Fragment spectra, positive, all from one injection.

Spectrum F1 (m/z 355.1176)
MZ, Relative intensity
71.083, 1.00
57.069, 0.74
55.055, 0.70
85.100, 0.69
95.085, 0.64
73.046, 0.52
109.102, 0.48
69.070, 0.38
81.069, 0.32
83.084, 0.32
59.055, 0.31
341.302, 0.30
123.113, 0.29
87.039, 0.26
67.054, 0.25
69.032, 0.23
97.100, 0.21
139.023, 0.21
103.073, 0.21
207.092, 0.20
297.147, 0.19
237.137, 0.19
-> Best ion formula, uncertain: C20H19O6+. Much of the strong signal is not assigned to this ion. Eluted at 4.3 min.

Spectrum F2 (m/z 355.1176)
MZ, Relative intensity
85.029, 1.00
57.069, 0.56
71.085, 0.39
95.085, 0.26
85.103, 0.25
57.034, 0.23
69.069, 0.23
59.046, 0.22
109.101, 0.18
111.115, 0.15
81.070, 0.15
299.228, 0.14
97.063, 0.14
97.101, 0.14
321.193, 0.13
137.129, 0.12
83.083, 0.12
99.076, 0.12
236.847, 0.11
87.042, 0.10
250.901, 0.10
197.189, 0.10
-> Best ion formula, uncertain: C20H19O6+. Eluted at 4.0 min.
Peak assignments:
  109.101 = C8H13+
  95.085 = C7H11+
  85.029 = C4H5O2+
  81.070 = C6H9+
  71.085 = C5H11+
  69.069 = C5H9+
  57.069 = C4H9+
  57.034 = C3H5O+

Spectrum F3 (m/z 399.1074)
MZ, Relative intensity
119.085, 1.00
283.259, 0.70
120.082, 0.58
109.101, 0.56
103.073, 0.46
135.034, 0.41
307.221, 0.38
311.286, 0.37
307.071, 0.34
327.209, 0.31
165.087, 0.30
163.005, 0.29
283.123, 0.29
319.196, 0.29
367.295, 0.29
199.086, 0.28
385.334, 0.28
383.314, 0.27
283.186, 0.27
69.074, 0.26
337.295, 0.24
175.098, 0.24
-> Small ions: 119.085 C9H11+, 109.101 C8H13+. Eluted at 3.9 min.

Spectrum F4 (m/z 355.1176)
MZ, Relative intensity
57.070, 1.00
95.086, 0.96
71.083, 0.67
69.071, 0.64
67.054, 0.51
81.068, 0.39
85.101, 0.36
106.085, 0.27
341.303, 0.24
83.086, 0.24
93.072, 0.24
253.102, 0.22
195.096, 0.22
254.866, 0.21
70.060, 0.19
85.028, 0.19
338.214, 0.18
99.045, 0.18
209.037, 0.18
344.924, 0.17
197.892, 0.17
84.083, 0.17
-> Best ion formula, uncertain: C20H19O6+. Much of the strong signal is not assigned to this ion. Eluted at 4.4 min.

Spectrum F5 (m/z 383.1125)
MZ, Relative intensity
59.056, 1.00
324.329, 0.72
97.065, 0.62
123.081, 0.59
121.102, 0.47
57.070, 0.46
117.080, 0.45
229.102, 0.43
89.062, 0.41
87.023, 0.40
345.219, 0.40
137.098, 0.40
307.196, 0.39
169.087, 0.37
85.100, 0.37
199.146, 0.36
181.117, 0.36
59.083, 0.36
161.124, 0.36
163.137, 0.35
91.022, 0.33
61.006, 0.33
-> Small ions: 123.081 C8H11O+, 97.065 C6H9O+, 57.070 C4H9+. Eluted at 4.5 min.

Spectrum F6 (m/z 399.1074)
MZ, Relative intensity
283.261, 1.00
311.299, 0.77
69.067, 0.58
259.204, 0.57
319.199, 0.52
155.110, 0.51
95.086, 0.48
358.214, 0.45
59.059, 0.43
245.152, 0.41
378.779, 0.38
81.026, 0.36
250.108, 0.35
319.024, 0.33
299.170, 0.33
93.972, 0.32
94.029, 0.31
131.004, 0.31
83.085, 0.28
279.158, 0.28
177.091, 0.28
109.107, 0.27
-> Small ions: 95.086 C7H11+, 94.029 C5H4NO+, 83.085 C6H11+, 59.059 C2H7N2+. Eluted at 4.5 min.

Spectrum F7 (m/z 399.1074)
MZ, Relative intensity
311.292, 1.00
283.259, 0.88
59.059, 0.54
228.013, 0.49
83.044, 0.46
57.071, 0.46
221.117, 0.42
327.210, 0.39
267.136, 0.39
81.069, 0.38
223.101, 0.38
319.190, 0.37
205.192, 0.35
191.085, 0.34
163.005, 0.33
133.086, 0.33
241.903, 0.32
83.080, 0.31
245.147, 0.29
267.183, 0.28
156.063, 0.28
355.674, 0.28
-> Small ions: 133.086 C6H13O3+, 81.069 C6H9+, 57.071 C4H9+. Often a marker: 133.086 (polyethylene glycol unit); isomers are possible. Eluted at 4.2 min.

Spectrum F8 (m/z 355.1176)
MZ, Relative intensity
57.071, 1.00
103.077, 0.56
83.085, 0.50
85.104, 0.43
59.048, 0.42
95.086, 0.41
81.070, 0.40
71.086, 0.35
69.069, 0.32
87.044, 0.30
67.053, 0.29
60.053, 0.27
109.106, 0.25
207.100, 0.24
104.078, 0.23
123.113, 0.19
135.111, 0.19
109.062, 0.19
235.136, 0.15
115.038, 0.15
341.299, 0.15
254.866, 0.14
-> Small ions: 115.038 C5H7O3+, 95.086 C7H11+, 87.044 C4H7O2+, 83.085 C6H11+, 81.070 C6H9+, 71.086 C5H11+, 59.048 C3H7O+. Eluted at 4.1 min.

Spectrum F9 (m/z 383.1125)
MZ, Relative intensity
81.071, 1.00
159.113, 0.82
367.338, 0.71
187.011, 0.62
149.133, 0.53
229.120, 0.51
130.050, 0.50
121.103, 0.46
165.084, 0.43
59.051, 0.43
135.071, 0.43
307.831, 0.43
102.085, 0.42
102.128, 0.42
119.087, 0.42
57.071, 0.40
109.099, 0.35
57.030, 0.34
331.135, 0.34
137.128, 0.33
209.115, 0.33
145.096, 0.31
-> Small ions: 149.133 C11H17+, 145.096 C6H13N2O2+, 130.050 C5H8NO3+. Eluted at 3.8 min.

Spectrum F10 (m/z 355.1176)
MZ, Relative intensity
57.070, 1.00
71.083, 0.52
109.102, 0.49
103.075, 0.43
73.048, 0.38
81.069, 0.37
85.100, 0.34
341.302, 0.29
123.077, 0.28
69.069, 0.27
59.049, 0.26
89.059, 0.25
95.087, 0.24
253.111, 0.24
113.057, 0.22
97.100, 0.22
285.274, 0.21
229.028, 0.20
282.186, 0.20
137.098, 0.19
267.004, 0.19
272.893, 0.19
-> Best ion formula, uncertain: C20H19O6+. Much of the strong signal is not assigned to this ion. Eluted at 4.2 min.

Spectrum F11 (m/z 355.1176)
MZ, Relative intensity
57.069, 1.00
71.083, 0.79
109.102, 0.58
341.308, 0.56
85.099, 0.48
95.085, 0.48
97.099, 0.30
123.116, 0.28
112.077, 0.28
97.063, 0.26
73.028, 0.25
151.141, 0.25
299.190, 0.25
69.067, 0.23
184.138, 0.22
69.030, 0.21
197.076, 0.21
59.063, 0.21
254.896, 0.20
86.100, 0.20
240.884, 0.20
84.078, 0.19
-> Small ions: 123.116 C9H15+, 95.085 C7H11+, 73.028 C3H5O2+. Eluted at 4.5 min.

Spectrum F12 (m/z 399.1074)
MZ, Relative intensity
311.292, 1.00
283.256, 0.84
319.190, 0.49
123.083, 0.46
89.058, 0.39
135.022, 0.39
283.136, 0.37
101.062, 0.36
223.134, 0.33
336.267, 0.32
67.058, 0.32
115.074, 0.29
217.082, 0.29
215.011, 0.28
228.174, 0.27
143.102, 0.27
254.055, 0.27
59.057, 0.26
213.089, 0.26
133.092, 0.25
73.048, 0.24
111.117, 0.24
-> Small ions: 111.117 C8H15+. Eluted at 4.6 min.

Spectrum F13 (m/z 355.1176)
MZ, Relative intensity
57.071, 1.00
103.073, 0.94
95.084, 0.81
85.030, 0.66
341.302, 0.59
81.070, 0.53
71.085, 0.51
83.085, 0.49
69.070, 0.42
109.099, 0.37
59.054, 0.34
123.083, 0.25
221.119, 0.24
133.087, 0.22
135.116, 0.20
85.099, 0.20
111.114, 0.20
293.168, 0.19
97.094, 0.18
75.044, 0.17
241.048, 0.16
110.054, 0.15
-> Small ions: 135.116 C10H15+, 83.085 C6H11+, 81.070 C6H9+, 75.044 C3H7O2+, 71.085 C5H11+, 69.070 C5H9+, 57.071 C4H9+. Eluted at 4.1 min.

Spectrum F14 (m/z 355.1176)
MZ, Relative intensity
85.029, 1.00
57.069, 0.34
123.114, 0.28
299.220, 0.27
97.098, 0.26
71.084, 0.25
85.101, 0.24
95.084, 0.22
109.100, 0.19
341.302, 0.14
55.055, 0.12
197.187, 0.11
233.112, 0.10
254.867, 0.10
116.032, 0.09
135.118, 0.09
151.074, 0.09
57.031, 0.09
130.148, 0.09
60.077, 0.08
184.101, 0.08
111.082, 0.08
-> Best ion formula, uncertain: C20H19O6+. This scan alone may not settle the call. Eluted at 3.8 min.

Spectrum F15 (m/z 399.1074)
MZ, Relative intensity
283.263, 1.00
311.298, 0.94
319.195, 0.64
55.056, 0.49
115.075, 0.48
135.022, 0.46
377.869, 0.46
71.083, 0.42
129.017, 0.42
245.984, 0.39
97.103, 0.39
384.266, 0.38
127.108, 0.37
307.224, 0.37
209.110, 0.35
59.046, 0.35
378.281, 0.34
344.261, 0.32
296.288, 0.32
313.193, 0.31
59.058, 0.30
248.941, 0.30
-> No confident match or formula. Eluted at 4.5 min.

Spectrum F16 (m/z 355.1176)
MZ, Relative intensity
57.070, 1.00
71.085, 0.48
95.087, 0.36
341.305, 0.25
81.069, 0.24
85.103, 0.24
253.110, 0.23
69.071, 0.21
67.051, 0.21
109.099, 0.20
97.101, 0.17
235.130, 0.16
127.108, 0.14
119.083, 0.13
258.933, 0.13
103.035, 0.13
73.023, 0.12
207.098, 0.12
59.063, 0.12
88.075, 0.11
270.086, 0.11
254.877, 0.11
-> Best ion formula, uncertain: C20H19O6+. Much of the strong signal is not assigned to this ion. Eluted at 4.3 min.

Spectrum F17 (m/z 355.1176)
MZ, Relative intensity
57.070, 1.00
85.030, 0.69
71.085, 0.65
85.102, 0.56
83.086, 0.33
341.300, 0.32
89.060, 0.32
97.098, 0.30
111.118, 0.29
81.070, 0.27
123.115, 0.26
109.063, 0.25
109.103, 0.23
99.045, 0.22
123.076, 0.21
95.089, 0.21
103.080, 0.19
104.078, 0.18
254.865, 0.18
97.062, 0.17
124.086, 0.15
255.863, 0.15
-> Best ion formula, uncertain: C20H19O6+. Much of the strong signal is not assigned to this ion. Eluted at 4.0 min.

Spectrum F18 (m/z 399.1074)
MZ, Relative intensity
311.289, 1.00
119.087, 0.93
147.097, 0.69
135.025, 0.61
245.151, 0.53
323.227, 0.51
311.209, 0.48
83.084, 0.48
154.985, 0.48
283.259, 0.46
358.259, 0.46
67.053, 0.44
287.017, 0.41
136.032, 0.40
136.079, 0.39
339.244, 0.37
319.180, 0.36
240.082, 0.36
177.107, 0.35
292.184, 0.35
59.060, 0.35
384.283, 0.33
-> Best ion formula, uncertain: C21H19O8+. Much of the strong signal is not assigned to this ion. Eluted at 4.0 min.

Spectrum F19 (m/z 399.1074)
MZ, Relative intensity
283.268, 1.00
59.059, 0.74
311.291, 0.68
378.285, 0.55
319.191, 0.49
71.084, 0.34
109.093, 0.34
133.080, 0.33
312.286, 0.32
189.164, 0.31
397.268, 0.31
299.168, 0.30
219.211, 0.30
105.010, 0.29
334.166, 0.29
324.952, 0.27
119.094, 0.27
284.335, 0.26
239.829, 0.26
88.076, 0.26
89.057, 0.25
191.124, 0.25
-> Small ions: 88.076 C4H10NO+. Eluted at 4.3 min.

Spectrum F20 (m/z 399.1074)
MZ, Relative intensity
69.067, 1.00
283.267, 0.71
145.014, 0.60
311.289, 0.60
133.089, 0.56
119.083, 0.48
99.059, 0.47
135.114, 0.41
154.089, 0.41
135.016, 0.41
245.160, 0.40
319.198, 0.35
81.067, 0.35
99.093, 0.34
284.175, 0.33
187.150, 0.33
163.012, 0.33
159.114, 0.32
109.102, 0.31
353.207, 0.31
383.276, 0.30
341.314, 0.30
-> Small ions: 109.102 C8H13+. Eluted at 3.9 min.

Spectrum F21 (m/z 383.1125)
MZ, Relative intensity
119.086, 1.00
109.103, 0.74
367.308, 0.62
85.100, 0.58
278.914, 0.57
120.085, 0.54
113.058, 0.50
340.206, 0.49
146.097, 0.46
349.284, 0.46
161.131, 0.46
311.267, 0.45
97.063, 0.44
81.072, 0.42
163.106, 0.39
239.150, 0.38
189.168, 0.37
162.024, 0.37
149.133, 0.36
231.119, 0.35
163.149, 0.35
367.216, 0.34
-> Best ion formula, uncertain: C21H19O7+. Much of the strong signal is not assigned to this ion. Eluted at 3.9 min.

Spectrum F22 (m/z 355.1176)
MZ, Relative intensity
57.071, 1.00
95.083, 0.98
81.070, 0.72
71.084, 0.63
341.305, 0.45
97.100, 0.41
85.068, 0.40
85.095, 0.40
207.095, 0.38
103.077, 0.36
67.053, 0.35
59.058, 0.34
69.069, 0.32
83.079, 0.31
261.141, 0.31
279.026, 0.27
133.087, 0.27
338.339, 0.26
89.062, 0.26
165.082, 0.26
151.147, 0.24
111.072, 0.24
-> Small ions: 151.147 C11H19+, 81.070 C6H9+, 69.069 C5H9+. Eluted at 4.4 min.

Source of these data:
Sample origin: Homo sapiens
MS platform: 6520 Quadrupole Time-of-Flight LC/MS
Preparation in this study: Curcumin incubated with human liver microsomes in vitro; analysed by LC-QTOF MS on an Agilent 6520.
Study design: In vitro metabolism of curcumin by human liver microsomes, analysed by LC-MS to detect curcumin metabolites.
Sample: setting: in vitro incubation; material: human liver microsomes; treatment: curcumin
Study: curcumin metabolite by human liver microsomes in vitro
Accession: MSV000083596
